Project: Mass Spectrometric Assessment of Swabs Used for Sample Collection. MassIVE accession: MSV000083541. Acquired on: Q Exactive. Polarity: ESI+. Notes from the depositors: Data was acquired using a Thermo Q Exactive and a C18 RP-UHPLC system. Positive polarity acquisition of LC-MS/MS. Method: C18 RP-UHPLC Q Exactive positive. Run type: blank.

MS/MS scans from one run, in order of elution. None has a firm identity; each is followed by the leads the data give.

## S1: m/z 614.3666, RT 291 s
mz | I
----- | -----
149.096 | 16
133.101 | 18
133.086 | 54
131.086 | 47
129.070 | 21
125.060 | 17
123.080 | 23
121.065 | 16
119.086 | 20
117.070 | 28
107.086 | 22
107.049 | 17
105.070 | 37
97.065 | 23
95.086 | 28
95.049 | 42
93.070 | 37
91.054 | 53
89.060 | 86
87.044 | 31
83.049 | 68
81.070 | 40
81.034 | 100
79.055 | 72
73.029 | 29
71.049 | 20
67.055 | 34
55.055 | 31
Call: By mass alone: 149.096 C10H13O+, 129.070 C10H9+, 125.060 C7H9O2+, 123.080 C8H11O+, 121.065 C8H9O+, 119.086 C9H11+, 117.070 C9H9+, 107.086 C8H11+, 107.049 C7H7O+, 105.070 C8H9+, 97.065 C6H9O+, 95.086 C7H11+, 95.049 C6H7O+, 93.070 C7H9+, 91.054 C7H7+, 89.060 C4H9O2+, 87.044 C4H7O2+, 83.049 C5H7O+, 81.070 C6H9+, 81.034 C5H5O+, 79.055 C6H7+, 73.029 C3H5O2+, 71.049 C4H7O+, 67.055 C5H7+, 55.055 C4H7+. Candidate ion formulas, none certain: C28H57NO11P+ 0.46; C33H53NNaO8+ 0.10.

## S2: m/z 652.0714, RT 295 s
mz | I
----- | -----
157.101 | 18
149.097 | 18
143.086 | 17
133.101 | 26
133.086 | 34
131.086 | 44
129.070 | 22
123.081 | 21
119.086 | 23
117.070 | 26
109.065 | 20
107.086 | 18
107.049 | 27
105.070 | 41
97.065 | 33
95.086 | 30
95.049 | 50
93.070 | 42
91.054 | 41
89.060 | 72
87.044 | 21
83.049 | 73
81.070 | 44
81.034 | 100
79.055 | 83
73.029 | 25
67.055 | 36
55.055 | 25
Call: By mass alone: 157.101 C12H13+, 143.086 C11H11+, 129.070 C10H9+, 123.081 C8H11O+, 119.086 C9H11+, 117.070 C9H9+, 109.065 C7H9O+, 107.086 C8H11+, 107.049 C7H7O+, 105.070 C8H9+, 97.065 C6H9O+, 95.086 C7H11+, 95.049 C6H7O+, 93.070 C7H9+, 91.054 C7H7+, 89.060 C4H9O2+, 87.044 C4H7O2+, 83.049 C5H7O+, 81.070 C6H9+, 81.034 C5H5O+, 79.055 C6H7+, 73.029 C3H5O2+, 67.055 C5H7+.

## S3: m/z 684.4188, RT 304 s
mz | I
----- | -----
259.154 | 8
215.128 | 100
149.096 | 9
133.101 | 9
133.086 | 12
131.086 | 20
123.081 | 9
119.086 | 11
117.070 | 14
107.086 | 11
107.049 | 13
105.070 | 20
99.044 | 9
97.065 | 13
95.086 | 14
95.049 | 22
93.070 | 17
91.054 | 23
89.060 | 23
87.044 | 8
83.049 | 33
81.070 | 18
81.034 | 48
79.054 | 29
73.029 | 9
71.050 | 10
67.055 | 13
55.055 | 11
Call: By mass alone: 149.096 C10H13O+, 123.081 C8H11O+, 119.086 C9H11+, 117.070 C9H9+, 107.086 C8H11+, 107.049 C7H7O+, 105.070 C8H9+, 99.044 C5H7O2+, 97.065 C6H9O+, 95.086 C7H11+, 95.049 C6H7O+, 93.070 C7H9+, 91.054 C7H7+, 89.060 C4H9O2+, 87.044 C4H7O2+, 83.049 C5H7O+, 81.070 C6H9+, 81.034 C5H5O+, 79.054 C6H7+, 73.029 C3H5O2+, 71.050 C4H7O+, 67.055 C5H7+.

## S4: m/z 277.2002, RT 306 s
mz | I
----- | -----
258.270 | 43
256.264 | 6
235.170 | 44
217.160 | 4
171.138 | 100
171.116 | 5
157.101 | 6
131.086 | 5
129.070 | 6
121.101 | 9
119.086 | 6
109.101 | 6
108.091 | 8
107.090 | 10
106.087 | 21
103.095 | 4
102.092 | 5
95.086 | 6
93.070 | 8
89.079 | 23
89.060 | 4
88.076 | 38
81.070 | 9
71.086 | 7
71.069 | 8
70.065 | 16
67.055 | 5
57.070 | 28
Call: By mass alone: 171.138 C10H19O2+, 121.101 C9H13+, 119.086 C9H11+, 109.101 C8H13+, 102.092 C5H12NO+, 95.086 C7H11+, 93.070 C7H9+, 88.076 C4H10NO+, 81.070 C6H9+, 71.086 C5H11+, 70.065 C4H8N+, 57.070 C4H9+.

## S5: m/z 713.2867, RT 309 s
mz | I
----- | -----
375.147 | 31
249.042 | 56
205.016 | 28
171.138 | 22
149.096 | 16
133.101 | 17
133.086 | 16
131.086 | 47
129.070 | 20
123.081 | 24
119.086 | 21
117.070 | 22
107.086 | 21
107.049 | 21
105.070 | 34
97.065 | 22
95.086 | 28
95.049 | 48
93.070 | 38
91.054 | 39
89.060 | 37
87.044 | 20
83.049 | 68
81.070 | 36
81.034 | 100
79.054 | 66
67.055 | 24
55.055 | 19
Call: By mass alone: 171.138 C10H19O2+, 149.096 C10H13O+, 129.070 C10H9+, 123.081 C8H11O+, 119.086 C9H11+, 117.070 C9H9+, 107.086 C8H11+, 107.049 C7H7O+, 105.070 C8H9+, 97.065 C6H9O+, 95.086 C7H11+, 95.049 C6H7O+, 93.070 C7H9+, 91.054 C7H7+, 89.060 C4H9O2+, 87.044 C4H7O2+, 83.049 C5H7O+, 81.070 C6H9+, 81.034 C5H5O+, 79.054 C6H7+, 67.055 C5H7+.

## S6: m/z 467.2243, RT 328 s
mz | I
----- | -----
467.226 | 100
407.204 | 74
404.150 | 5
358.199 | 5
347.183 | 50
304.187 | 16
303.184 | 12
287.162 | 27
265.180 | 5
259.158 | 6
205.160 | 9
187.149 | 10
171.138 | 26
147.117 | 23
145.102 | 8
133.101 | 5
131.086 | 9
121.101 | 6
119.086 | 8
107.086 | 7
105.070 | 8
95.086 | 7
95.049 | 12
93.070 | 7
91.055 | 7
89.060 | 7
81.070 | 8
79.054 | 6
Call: Ion C22H36NaO9+, likely [M+Na]+ of C22H36O9; structure open.
Peak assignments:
- m/z 79.054 C6H7+
- m/z 81.070 C6H9+
- m/z 89.060 C4H9O2+
- m/z 91.055 C7H7+
- m/z 93.070 C7H9+
- m/z 95.049 C6H7O+
- m/z 95.086 C7H11+
- m/z 105.070 C8H9+
- m/z 107.086 C8H11+
- m/z 119.086 C9H11+
- m/z 121.101 C9H13+
- m/z 145.102 C11H13+
- m/z 147.117 C11H15+
- m/z 171.138 C10H19O2+
- m/z 187.149 C14H19+
- m/z 205.160 C14H21O+
- m/z 265.180 C16H25O3+
- m/z 287.162 C16H24NaO3+
- m/z 347.183 C18H28NaO5+
- m/z 407.204 C20H32NaO7+
- m/z 467.226 C22H36NaO9+ (precursor)

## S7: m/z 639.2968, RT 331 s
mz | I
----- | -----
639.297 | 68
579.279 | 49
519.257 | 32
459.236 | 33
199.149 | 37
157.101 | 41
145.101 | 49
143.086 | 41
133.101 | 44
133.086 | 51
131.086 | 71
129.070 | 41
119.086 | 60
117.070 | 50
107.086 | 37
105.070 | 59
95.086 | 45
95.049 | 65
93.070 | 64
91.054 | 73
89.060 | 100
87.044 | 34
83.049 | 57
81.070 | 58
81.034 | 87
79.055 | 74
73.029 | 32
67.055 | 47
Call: Ion formula probably C30H48NaO13+. Another ion of the same compound would help confirm this.
Peak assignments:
- m/z 67.055 C5H7+
- m/z 73.029 C3H5O2+
- m/z 79.055 C6H7+
- m/z 81.034 C5H5O+
- m/z 81.070 C6H9+
- m/z 83.049 C5H7O+
- m/z 87.044 C4H7O2+
- m/z 89.060 C4H9O2+
- m/z 91.054 C7H7+
- m/z 93.070 C7H9+
- m/z 95.049 C6H7O+
- m/z 95.086 C7H11+
- m/z 105.070 C8H9+
- m/z 107.086 C8H11+
- m/z 117.070 C9H9+
- m/z 119.086 C9H11+
- m/z 129.070 C10H9+
- m/z 143.086 C11H11+
- m/z 145.101 C11H13+
- m/z 157.101 C12H13+
- m/z 199.149 C15H19+
- m/z 459.236 C24H36NaO7+
- m/z 519.257 C26H40NaO9+
- m/z 579.279 C28H44NaO11+
- m/z 639.297 C30H48NaO13+ (precursor)

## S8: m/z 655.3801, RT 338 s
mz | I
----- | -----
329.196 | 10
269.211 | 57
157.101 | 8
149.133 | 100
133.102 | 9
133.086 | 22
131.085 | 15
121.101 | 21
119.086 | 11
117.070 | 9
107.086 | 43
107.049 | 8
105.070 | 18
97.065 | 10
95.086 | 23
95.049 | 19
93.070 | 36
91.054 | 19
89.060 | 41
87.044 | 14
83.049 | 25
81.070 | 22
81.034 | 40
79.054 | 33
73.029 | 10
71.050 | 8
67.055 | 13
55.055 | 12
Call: By mass alone: 157.101 C12H13+, 149.133 C11H17+, 121.101 C9H13+, 119.086 C9H11+, 117.070 C9H9+, 107.086 C8H11+, 107.049 C7H7O+, 105.070 C8H9+, 97.065 C6H9O+, 95.086 C7H11+, 95.049 C6H7O+, 93.070 C7H9+, 91.054 C7H7+, 89.060 C4H9O2+, 87.044 C4H7O2+, 83.049 C5H7O+, 81.070 C6H9+, 81.034 C5H5O+, 79.054 C6H7+, 73.029 C3H5O2+, 71.050 C4H7O+, 67.055 C5H7+, 55.055 C4H7+.
